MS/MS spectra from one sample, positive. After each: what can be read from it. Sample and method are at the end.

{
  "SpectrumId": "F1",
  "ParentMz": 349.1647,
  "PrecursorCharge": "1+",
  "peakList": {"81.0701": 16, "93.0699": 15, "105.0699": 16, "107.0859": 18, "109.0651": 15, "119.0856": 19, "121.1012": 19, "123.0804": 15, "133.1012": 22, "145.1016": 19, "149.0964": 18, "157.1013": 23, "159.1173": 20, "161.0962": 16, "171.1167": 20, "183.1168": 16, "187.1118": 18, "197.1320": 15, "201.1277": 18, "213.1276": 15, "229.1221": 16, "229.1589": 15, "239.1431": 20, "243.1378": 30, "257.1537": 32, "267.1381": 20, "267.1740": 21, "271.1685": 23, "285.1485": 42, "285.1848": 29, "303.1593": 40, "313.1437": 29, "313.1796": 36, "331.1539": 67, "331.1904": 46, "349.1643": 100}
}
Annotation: Likely formula C19H24O6 ([M+H]+, ion C19H25O6+). Confidence 0.85. Elutes at 6.5 min.
Peaks:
- 349.1643 C19H25O6+ precursor
- 331.1539 C19H23O5+
- 313.1437 C19H21O4+
- 303.1593 C18H23O4+
- 285.1485 C18H21O3+
- 271.1685 C18H23O2+
- 267.1381 C18H19O2+
- 257.1537 C17H21O2+
- 243.1378 C16H19O2+
- 239.1431 C17H19O+
- 229.1589 C16H21O+
- 229.1221 C15H17O2+
- 213.1276 C15H17O+
- 201.1277 C14H17O+
- 197.1320 C15H17+
- 187.1118 C13H15O+
- 183.1168 C14H15+
- 171.1167 C13H15+
- 161.0962 C11H13O+
- 159.1173 C12H15+
- 157.1013 C12H13+
- 149.0964 C10H13O+
- 145.1016 C11H13+
- 133.1012 C10H13+
- 123.0804 C8H11O+
- 121.1012 C9H13+
- 119.0856 C9H11+
- 109.0651 C7H9O+
- 107.0859 C8H11+
- 105.0699 C8H9+
- 93.0699 C7H9+
- 81.0701 C6H9+

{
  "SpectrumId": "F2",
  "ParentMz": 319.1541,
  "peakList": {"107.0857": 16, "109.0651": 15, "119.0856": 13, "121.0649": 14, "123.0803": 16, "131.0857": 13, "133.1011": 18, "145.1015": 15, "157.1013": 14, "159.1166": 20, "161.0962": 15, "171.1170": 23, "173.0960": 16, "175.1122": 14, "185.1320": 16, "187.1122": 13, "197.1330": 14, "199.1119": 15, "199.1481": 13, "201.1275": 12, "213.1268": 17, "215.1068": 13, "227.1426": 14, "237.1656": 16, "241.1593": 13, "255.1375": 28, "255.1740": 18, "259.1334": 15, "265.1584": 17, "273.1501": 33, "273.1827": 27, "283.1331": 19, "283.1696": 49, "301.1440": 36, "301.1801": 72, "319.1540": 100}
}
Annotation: Ion formula C18H23O5+; adduct and structure open. May be an in-source fragment. Confidence 1.00. Elutes at 6.5 min.
Peaks:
- 319.1540 C18H23O5+ precursor
- 301.1440 C18H21O4+
- 283.1331 C18H19O3+
- 259.1334 C16H19O3+
- 255.1375 C17H19O2+
- 241.1593 C17H21O+
- 227.1426 C16H19O+
- 215.1068 C14H15O2+
- 213.1268 C15H17O+
- 201.1275 C14H17O+
- 199.1481 C15H19+
- 199.1119 C14H15O+
- 197.1330 C15H17+
- 187.1122 C13H15O+
- 185.1320 C14H17+
- 175.1122 C12H15O+
- 173.0960 C12H13O+
- 171.1170 C13H15+
- 161.0962 C11H13O+
- 159.1166 C12H15+
- 157.1013 C12H13+
- 145.1015 C11H13+
- 133.1011 C10H13+
- 131.0857 C10H11+
- 123.0803 C8H11O+
- 121.0649 C8H9O+
- 119.0856 C9H11+
- 109.0651 C7H9O+
- 107.0857 C8H11+

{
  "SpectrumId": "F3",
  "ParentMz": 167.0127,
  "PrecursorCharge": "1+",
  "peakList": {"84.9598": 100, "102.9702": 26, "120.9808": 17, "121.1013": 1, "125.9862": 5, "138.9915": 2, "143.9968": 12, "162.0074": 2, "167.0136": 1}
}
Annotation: Likely inorganic or metal-containing ion. Confidence 0.80. Elutes at 6.6 min.

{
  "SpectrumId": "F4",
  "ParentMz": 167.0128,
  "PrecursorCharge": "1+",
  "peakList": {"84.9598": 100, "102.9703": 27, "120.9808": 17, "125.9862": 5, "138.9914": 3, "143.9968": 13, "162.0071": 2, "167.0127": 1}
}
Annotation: Likely inorganic or metal-containing ion. Confidence 0.80. Elutes at 6.7 min.

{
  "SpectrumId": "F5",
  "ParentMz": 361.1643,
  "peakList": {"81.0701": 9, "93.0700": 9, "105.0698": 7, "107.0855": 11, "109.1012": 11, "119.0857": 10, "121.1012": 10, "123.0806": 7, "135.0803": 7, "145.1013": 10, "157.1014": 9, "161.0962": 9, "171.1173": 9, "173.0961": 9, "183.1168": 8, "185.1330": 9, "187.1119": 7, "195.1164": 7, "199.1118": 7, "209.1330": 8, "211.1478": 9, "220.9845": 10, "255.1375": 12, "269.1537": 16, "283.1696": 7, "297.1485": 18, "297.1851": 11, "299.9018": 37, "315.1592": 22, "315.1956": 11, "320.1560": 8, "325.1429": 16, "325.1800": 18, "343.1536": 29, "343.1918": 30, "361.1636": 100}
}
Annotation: Likely formula C20H24O6 ([M+H]+, ion C20H25O6+). Confidence 0.79. Elutes at 6.7 min.
Peaks:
- 361.1636 C20H25O6+ precursor
- 343.1536 C20H23O5+
- 325.1429 C20H21O4+
- 315.1592 C19H23O4+
- 297.1485 C19H21O3+
- 283.1696 C19H23O2+
- 269.1537 C18H21O2+
- 255.1375 C17H19O2+
- 211.1478 C16H19+
- 209.1330 C16H17+
- 199.1118 C14H15O+
- 195.1164 C15H15+
- 187.1119 C13H15O+
- 185.1330 C14H17+
- 183.1168 C14H15+
- 173.0961 C12H13O+
- 171.1173 C13H15+
- 161.0962 C11H13O+
- 157.1014 C12H13+
- 145.1013 C11H13+
- 135.0803 C9H11O+
- 123.0806 C8H11O+
- 121.1012 C9H13+
- 119.0857 C9H11+
- 109.1012 C8H13+
- 107.0855 C8H11+
- 105.0698 C8H9+
- 93.0700 C7H9+
- 81.0701 C6H9+

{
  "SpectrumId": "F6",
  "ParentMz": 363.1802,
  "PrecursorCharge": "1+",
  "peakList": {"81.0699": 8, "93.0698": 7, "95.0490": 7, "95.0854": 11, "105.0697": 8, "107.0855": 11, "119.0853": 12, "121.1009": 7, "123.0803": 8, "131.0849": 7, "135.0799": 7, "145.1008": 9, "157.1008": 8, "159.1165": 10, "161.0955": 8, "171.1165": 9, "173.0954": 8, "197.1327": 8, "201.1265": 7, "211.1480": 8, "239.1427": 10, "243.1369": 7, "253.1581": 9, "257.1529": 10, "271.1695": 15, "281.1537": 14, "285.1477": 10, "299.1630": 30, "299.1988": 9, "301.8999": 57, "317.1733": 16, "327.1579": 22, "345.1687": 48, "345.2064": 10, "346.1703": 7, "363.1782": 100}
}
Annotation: Precursor loses H2O to 345.1687, C6H10O5 to 201.1265. By mass alone: 171.1165 C13H15+, 159.1165 C12H15+, 157.1008 C12H13+, 145.1008 C11H13+, 123.0803 C8H11O+, 121.1009 C9H13+, 119.0853 C9H11+, 107.0855 C8H11+, 105.0697 C8H9+, 95.0854 C7H11+, 95.0490 C6H7O+, 93.0698 C7H9+, 81.0699 C6H9+. No formula scored well. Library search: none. Elutes at 6.7 min.

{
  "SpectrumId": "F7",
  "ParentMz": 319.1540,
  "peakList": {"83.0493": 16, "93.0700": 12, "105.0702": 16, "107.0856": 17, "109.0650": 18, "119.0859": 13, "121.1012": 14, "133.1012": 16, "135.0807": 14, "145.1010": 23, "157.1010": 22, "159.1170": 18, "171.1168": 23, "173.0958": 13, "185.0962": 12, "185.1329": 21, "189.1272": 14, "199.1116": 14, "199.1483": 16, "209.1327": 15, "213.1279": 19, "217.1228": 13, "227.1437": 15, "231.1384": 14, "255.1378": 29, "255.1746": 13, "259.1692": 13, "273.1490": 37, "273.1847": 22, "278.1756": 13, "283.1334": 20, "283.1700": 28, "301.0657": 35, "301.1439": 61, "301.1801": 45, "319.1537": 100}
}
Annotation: Likely formula C18H22O5 ([M+H]+, ion C18H23O5+). Confidence 0.86. Elutes at 6.7 min.
Peaks:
- 319.1537 C18H23O5+ precursor
- 301.1439 C18H21O4+
- 283.1334 C18H19O3+
- 273.1490 C17H21O3+
- 255.1378 C17H19O2+
- 231.1384 C15H19O2+
- 227.1437 C16H19O+
- 217.1228 C14H17O2+
- 213.1279 C15H17O+
- 209.1327 C16H17+
- 199.1483 C15H19+
- 199.1116 C14H15O+
- 189.1272 C13H17O+
- 185.1329 C14H17+
- 185.0962 C13H13O+
- 173.0958 C12H13O+
- 171.1168 C13H15+
- 159.1170 C12H15+
- 157.1010 C12H13+
- 145.1010 C11H13+
- 135.0807 C9H11O+
- 133.1012 C10H13+
- 121.1012 C9H13+
- 119.0859 C9H11+
- 109.0650 C7H9O+
- 107.0856 C8H11+
- 105.0702 C8H9+
- 93.0700 C7H9+
- 83.0493 C5H7O+

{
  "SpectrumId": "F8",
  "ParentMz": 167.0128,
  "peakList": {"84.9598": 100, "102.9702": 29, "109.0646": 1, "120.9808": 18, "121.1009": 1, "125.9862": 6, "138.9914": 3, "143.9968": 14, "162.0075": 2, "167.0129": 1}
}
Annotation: Likely inorganic or metal-containing ion. Confidence 0.80. Elutes at 6.9 min.

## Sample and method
Source given for the study: environmental samples
Acquired on: Q Exactive
Study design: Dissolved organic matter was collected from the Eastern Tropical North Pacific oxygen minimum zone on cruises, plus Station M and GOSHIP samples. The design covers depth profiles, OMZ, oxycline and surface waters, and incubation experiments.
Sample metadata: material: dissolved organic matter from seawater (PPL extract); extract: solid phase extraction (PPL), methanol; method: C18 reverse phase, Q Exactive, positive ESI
Title: Lab ETNP 2017 and 2018
Tags: DOM, marine metabolomes
